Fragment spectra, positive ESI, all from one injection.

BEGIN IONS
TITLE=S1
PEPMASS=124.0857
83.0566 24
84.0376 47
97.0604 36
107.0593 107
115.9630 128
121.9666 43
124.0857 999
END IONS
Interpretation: Best ion formula, uncertain: C6H10N3+. A better scan would help confirm this. RT 675 s.

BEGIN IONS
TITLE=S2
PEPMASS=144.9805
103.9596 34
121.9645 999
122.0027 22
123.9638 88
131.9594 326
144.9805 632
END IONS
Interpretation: Likely inorganic or metal-containing ion. A better scan would help confirm this. RT 681 s.

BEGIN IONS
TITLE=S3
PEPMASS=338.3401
83.0840 47 C6H11+
97.1017 40 C7H13+
111.1160 32 C8H15+
135.1138 31
139.1094 31
226.2164 31 C14H28NO+
303.3032 62 C22H39+
304.3080 33
321.3148 221 C22H41O+
338.3412 999 precursor
END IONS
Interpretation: Probably FA 22:1 amide, C22H43NO, as [M+H]+. RT 683 s.

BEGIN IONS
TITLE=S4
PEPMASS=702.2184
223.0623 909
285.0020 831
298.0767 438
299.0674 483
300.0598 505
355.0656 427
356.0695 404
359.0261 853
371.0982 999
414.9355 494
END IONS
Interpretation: Likely siloxane background ion. A better scan would help confirm this. RT 723 s.

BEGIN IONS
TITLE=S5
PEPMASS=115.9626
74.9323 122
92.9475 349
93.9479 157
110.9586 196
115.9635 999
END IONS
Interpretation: Likely inorganic or metal-containing ion. A better scan would help confirm this. RT 731 s.

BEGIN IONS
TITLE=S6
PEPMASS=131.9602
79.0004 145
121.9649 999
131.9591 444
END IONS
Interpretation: Likely inorganic or metal-containing ion. A better scan would help confirm this. RT 755 s.

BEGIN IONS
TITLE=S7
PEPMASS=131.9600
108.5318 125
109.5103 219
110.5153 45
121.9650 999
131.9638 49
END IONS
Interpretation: Likely inorganic or metal-containing ion. A better scan would help confirm this. RT 756 s.

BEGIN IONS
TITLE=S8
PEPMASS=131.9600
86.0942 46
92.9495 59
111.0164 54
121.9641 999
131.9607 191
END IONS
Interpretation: Likely inorganic or metal-containing ion. A better scan would help confirm this. RT 762 s.

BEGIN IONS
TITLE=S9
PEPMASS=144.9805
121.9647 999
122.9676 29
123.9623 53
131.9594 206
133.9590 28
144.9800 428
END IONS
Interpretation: Likely inorganic or metal-containing ion. A better scan would help confirm this. RT 763 s.

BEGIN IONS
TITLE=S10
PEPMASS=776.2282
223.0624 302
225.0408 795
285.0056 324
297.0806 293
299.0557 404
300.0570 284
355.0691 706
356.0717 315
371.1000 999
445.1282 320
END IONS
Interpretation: Likely siloxane background ion. A better scan would help confirm this. RT 765 s.

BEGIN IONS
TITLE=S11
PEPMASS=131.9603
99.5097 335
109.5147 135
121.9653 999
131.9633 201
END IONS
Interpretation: Likely inorganic or metal-containing ion. A better scan would help confirm this. RT 771 s.

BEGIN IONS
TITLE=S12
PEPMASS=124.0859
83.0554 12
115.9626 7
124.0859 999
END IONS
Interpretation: Composition C6H10N3+; not identified further. A better scan would help confirm this. RT 774 s.

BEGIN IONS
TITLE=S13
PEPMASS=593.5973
169.0691 95
231.0478 106
282.2738 162
309.3248 306 C20H41N2+
310.3087 999 C20H40NO+
311.2850 88
311.3245 165
338.3415 151 C22H44NO+
381.8071 98
462.8353 88
END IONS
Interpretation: Ion C38H77N2O2+, likely [M+H]+ of C38H76N2O2; structure open. RT 779 s.
Ranked candidates for C38H76N2O2 [M+H]+: CCCCCCCCCCCCCCCCCC(=O)NCCNC(=O)CCCCCCCCCCCCCCCCC 43%; CC(C)CCCCCCCCCCCCCCC(=O)NCCNC(=O)CCCCCCCCCCCCCCC(C)C 6%; other 51%

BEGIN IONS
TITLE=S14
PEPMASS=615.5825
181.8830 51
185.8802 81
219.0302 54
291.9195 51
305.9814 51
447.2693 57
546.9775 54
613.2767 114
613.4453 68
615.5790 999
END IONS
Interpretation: Best ion formula, uncertain: C38H76N2NaO2+. Another ion of the same compound would help confirm this. RT 779 s.

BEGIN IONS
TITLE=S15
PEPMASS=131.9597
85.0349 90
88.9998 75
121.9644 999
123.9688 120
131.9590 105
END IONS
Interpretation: Likely inorganic or metal-containing ion. A better scan would help confirm this. RT 785 s.

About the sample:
Acquired on: maXis 4G
Study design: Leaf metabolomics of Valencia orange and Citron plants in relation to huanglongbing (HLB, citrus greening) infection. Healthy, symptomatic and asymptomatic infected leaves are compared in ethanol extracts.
Run details: run type: blank
Title: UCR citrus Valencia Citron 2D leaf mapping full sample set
